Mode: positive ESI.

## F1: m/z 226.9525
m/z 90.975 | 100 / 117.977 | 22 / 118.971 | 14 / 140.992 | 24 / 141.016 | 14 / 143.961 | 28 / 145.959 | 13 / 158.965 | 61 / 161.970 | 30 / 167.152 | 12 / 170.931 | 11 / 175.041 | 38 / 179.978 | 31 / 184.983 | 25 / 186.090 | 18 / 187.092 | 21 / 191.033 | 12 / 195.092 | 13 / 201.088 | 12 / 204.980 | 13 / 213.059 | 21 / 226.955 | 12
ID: Likely inorganic or metal-containing ion. A better scan would help confirm this. RT = 13.9 min

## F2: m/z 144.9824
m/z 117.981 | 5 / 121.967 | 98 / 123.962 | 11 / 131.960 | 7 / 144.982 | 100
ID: Likely inorganic or metal-containing ion. RT = 13.9 min

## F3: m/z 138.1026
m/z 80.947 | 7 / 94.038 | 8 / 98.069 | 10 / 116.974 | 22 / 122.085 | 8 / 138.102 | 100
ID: Tentative composition C7H12N3+. RT = 14.2 min

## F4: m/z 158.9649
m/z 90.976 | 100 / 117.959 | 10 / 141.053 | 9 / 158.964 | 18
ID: Likely salt cluster ion: C2H2O4Na3+. A better scan would help confirm this. RT = 13.9 min

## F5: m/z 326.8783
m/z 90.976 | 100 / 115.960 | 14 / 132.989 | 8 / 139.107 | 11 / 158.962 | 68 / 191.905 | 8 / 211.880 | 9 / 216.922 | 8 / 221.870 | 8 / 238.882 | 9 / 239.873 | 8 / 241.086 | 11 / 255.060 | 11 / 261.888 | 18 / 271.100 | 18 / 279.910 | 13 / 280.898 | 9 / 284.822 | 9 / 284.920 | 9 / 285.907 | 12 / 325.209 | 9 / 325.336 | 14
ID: Likely inorganic or metal-containing ion. A better scan would help confirm this. RT = 14.2 min

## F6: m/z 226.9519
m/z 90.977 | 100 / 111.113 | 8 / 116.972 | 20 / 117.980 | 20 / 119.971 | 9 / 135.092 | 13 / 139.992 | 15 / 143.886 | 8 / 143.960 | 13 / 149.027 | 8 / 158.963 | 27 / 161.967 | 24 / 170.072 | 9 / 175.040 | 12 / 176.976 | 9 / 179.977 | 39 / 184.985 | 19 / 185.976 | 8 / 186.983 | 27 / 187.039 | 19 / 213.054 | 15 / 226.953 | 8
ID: Likely inorganic or metal-containing ion. A better scan would help confirm this. RT = 14.0 min

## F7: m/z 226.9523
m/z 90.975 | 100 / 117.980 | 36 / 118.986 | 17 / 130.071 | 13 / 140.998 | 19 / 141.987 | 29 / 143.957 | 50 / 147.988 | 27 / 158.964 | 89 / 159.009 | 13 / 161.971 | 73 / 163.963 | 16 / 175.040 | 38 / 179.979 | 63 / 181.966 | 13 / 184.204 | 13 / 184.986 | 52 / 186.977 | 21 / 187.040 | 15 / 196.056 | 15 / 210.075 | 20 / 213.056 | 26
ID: Likely inorganic or metal-containing ion. A better scan would help confirm this. RT = 13.9 min

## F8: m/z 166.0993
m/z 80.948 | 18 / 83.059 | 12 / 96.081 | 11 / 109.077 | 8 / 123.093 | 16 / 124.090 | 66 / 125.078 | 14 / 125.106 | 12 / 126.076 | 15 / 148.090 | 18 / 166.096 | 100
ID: Precursor loses H2O to 148.090, C2H2O to 124.090, HNCO to 123.093. Small ions: 109.077 C6H9N2+, 96.081 C6H10N+. RT = 13.9 min

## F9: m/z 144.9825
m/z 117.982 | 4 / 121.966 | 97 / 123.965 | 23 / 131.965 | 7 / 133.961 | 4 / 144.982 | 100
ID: Likely inorganic or metal-containing ion. RT = 13.8 min

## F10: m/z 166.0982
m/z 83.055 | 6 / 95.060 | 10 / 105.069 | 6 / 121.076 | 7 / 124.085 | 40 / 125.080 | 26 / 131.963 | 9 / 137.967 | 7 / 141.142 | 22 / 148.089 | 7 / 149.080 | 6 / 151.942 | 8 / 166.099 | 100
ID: The ion is C8H12N3O+. A better scan would help confirm this. RT = 13.9 min

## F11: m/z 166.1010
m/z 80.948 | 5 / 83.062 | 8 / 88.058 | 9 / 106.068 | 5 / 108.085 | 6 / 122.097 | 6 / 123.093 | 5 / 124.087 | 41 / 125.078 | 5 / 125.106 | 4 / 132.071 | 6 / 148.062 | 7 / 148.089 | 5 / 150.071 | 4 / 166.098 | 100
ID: Precursor loses H2O to 148.089. RT = 13.8 min

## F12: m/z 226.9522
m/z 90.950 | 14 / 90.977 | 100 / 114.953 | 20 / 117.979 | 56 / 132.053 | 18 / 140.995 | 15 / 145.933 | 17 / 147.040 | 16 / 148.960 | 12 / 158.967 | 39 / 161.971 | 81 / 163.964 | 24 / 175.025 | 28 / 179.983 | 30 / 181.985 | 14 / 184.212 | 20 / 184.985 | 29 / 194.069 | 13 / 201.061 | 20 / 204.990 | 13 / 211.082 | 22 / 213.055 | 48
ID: Likely inorganic or metal-containing ion. A better scan would help confirm this. RT = 13.9 min

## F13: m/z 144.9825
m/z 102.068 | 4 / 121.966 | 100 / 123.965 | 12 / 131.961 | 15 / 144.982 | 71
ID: Likely inorganic or metal-containing ion. RT = 13.9 min

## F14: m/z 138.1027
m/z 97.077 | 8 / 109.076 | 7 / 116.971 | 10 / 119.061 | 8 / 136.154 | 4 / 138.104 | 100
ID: The ion is C7H12N3+. RT = 14.1 min

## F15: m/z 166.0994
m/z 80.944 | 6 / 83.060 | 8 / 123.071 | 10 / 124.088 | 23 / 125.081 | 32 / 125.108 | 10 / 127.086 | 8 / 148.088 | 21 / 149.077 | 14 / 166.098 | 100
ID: Precursor loses H2O to 148.088, C2H2O to 124.088. RT = 13.9 min

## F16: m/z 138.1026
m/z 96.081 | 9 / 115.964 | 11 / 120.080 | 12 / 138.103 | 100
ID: Ion C7H12N3+, likely [M+H]+ of C7H11N3; structure open. RT = 14.1 min

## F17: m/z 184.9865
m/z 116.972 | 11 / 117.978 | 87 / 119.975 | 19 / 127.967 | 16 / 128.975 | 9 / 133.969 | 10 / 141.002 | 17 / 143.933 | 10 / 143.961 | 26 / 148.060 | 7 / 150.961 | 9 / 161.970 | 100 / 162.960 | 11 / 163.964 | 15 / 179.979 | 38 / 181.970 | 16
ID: Likely inorganic or metal-containing ion. RT = 14.0 min

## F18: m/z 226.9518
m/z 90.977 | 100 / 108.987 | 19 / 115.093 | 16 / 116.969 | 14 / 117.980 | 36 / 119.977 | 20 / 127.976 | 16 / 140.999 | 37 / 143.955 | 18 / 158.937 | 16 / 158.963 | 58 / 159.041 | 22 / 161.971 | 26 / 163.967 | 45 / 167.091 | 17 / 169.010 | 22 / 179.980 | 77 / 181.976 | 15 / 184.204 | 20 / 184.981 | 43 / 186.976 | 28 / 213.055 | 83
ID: Likely inorganic or metal-containing ion. A better scan would help confirm this. RT = 13.8 min

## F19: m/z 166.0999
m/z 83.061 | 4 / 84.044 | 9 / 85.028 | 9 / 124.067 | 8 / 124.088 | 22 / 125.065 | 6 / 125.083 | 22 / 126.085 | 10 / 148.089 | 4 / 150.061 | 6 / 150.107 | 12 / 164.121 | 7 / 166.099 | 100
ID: Precursor loses H2O to 148.089. Small ions: 83.061 C4H7N2+. RT = 14.0 min

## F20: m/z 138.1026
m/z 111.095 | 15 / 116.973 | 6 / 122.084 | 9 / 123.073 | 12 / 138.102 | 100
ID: Tentative composition C7H12N3+. RT = 14.1 min

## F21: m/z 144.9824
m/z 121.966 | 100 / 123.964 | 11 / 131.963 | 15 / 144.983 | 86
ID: Likely inorganic or metal-containing ion. RT = 13.9 min

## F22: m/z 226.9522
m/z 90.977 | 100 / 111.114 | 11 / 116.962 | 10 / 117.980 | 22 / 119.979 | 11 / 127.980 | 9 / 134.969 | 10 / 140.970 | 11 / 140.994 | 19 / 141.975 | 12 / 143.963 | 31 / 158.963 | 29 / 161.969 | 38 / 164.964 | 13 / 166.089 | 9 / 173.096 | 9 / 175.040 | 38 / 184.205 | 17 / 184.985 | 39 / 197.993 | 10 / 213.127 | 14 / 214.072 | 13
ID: Likely salt cluster ion: C3H3O6Na4+. A better scan would help confirm this. RT = 14.0 min

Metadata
Source: Citrus sinensis
Instrument: maXis 4G
Preparation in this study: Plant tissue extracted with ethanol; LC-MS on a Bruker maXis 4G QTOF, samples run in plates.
This injection: strain: Hamlin; hlb disease rating: 1; material: Roots; genotype: rootstock: Swingle
Dataset: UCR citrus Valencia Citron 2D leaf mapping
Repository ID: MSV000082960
